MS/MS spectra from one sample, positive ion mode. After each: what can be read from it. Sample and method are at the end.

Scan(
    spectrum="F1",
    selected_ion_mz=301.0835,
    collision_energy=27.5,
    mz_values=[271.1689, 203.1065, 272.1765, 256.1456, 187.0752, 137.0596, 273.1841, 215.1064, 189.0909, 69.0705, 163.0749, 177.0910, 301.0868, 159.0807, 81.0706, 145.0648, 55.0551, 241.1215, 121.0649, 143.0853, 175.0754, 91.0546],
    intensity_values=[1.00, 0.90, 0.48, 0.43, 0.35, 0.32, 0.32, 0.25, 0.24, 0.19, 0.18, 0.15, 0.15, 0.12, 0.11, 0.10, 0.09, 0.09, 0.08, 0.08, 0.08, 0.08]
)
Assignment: Best ion formula, uncertain: C15H18KO4+.

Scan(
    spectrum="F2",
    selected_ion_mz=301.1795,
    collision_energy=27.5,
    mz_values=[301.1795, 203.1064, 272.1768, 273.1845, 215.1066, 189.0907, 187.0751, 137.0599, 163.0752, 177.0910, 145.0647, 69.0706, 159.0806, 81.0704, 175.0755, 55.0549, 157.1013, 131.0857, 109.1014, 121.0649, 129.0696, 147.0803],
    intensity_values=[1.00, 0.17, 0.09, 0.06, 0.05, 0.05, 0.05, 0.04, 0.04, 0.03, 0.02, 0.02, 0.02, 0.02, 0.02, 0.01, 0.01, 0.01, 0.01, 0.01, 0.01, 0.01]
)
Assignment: Best ion formula, uncertain: C19H25O3+.

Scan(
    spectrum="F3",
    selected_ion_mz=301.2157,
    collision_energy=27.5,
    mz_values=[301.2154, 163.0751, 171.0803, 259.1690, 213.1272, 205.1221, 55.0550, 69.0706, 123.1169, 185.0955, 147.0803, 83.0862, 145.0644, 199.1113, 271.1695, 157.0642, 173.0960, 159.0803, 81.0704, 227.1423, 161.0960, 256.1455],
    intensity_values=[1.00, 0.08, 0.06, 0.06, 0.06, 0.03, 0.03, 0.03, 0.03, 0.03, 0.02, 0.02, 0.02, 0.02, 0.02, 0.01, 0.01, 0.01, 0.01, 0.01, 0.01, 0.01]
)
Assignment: Tentatively Sugiol, CC(C)c1cc2c(cc1O)C1(C)CCCC(C)(C)C1CC2=O or a related isomer (C20H28O2, [M+H]+). Class: Prenol lipids.
Candidates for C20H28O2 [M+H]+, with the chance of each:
- 0.23 Sugiol, CC(C)c1cc2c(cc1O)C1(C)CCCC(C)(C)C1CC2=O
- 0.10 CC(C)c1cc2c(cc1O)C(=O)CC1C(C)(C)CCCC21C
- 0.07 CC(C)c1c(O)ccc2c1CC(=O)C1C(C)(C)CCCC21C
- 0.60 none of these

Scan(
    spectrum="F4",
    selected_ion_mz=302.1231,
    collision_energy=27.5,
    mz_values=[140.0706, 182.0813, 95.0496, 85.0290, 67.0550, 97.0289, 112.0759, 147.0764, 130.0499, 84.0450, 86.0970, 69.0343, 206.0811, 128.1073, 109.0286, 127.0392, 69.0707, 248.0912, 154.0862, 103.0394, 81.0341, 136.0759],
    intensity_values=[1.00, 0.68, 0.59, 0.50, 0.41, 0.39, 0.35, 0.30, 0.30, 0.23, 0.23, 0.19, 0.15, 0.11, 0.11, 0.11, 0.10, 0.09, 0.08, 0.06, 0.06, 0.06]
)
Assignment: C13H20NO7+; most likely C13H19NO7 as [M+H]+. No structure assigned.
Candidates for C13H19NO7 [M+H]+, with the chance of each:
- 0.39 CCC1=C(C)C(=O)N(C2OC(CO)C(O)C(O)C2O)C1=O
- 0.61 none of these

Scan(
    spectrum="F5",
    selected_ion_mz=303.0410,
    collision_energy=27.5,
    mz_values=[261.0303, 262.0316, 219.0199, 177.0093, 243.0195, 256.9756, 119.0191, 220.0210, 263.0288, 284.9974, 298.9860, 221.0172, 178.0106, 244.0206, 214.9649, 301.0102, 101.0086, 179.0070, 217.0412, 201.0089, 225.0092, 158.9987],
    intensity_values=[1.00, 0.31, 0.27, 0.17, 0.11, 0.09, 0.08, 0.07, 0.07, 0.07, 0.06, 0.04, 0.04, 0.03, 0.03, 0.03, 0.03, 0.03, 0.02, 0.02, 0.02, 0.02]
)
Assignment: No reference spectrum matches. Formula: undetermined. Neutral losses: C2H2O to 261.0303, C2H4O2 to 243.0195.

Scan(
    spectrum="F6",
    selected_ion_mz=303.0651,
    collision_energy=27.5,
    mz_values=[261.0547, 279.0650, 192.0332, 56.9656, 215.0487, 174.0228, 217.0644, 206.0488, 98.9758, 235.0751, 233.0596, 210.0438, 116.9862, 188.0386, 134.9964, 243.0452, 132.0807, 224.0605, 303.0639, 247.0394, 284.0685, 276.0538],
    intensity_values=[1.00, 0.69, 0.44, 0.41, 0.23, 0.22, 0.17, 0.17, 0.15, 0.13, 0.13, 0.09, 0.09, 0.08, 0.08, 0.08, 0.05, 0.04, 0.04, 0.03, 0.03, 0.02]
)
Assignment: Reads as calcium adduct ion (CaC13H15N2O4+).

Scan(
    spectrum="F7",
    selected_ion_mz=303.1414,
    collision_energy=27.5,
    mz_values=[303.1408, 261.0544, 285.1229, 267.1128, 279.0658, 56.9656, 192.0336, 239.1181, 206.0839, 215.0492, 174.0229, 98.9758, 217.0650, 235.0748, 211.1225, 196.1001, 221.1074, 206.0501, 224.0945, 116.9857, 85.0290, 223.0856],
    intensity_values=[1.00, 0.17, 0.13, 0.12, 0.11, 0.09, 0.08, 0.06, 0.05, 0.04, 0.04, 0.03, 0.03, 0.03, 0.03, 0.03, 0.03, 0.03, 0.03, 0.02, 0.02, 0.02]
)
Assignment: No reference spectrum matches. Formula: undetermined. By mass alone: 85.0290 C4H5O2+.

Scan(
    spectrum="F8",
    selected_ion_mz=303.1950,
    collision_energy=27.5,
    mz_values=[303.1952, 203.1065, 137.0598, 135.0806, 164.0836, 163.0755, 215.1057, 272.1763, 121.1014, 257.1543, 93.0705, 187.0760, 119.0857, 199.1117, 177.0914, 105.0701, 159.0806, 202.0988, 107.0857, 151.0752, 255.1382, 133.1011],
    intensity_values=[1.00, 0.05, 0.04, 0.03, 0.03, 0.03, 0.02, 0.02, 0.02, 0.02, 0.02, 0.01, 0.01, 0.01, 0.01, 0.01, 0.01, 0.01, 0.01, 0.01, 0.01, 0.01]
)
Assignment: C19H27O3+; most likely C19H26O3 as [M+H]+. No structure assigned.
Candidates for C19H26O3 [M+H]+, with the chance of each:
- 0.14 2-methoxy-17beta-estradiol, COc1cc2c(cc1O)CCC1C2CCC2(C)C(O)CCC12
- 0.86 none of these

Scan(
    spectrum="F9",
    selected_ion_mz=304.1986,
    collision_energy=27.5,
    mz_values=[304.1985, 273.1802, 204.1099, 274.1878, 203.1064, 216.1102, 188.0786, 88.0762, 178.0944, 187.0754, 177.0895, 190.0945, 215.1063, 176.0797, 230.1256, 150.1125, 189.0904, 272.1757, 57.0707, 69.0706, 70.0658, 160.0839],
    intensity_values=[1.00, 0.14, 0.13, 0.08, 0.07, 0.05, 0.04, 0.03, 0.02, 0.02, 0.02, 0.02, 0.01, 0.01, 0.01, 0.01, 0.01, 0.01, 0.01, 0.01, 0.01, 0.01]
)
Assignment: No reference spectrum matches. Formula: undetermined. Neutral losses: CH2O to 274.1878. By mass alone: 88.0762 C4H10NO+.

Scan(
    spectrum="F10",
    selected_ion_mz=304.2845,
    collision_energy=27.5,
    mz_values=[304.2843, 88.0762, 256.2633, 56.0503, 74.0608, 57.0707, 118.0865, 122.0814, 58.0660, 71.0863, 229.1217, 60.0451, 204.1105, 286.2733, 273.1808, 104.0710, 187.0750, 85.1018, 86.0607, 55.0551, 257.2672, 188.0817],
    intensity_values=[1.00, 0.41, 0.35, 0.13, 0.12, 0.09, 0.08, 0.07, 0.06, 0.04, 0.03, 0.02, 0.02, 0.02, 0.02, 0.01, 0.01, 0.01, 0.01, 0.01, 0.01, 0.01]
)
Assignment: Tentatively N,N-bis(2-hydroxyethyl)tridecan-1-amine oxide, CCCCCCCCCCCCC[N+]([O-])(CCO)CCO or a related isomer (C17H37NO3, [M+H]+). Class: Organonitrogen compounds.
Candidates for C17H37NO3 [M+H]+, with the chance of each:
- 0.55 N,N-bis(2-hydroxyethyl)tridecan-1-amine oxide, CCCCCCCCCCCCC[N+]([O-])(CCO)CCO
- 0.45 none of these

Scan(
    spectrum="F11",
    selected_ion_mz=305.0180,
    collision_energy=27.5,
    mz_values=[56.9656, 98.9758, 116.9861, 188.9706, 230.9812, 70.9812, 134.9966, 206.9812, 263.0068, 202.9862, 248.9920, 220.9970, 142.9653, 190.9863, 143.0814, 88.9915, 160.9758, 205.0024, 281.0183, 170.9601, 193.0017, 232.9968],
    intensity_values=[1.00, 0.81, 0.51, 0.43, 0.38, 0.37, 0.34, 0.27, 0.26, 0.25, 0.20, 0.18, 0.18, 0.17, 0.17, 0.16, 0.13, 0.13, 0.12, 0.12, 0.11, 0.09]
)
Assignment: Reads as calcium adduct ion (CaC9H13O9+).

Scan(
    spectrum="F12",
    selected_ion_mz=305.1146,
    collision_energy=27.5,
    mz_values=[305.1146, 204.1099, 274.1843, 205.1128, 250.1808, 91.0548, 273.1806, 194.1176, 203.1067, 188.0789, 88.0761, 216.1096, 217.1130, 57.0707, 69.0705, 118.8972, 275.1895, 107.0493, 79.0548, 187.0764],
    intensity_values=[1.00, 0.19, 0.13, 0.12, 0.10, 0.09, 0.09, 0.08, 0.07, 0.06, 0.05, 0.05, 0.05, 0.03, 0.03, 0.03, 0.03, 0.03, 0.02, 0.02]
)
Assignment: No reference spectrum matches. Formula: undetermined. By mass alone: 107.0493 C7H7O+, 91.0548 C7H7+, 88.0761 C4H10NO+, 79.0548 C6H7+. Often a marker: 91.0548 (benzyl or tropylium); isomers are possible.

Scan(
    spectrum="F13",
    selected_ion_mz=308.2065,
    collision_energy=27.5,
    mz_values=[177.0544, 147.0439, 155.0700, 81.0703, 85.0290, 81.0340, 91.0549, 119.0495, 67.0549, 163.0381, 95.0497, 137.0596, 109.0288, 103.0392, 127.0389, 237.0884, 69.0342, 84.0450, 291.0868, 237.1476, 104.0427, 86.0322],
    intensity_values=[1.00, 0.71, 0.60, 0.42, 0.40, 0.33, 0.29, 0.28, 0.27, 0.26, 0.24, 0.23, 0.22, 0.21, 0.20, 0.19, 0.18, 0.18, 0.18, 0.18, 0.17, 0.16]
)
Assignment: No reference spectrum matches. Formula: undetermined. By mass alone: 95.0497 C6H7O+, 91.0549 C7H7+, 85.0290 C4H5O2+, 81.0703 C6H9+, 81.0340 C5H5O+. Often a marker: 91.0549 (benzyl or tropylium); isomers are possible.

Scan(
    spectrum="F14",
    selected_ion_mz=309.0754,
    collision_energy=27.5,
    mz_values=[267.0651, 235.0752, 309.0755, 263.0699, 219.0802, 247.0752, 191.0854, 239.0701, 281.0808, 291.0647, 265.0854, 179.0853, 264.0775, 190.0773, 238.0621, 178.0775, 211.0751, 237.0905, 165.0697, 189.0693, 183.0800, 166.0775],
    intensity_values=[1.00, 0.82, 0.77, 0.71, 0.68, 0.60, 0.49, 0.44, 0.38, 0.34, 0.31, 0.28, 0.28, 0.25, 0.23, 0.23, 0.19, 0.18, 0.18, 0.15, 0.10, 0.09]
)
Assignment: C18H13O5+; most likely C18H12O5 as [M+H]+. No structure assigned.

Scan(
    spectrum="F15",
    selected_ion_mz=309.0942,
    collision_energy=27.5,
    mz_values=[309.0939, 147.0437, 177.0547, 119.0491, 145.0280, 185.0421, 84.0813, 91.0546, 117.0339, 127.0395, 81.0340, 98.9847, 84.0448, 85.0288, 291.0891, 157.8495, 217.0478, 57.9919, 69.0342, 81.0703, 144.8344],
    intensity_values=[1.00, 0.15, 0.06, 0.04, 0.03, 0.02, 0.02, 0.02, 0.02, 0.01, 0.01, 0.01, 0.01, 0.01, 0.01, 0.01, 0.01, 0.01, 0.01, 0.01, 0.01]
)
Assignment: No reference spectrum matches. Formula: undetermined. By mass alone: 127.0395 C6H7O3+, 91.0546 C7H7+, 84.0813 C5H10N+, 84.0448 C4H6NO+, 81.0340 C5H5O+.
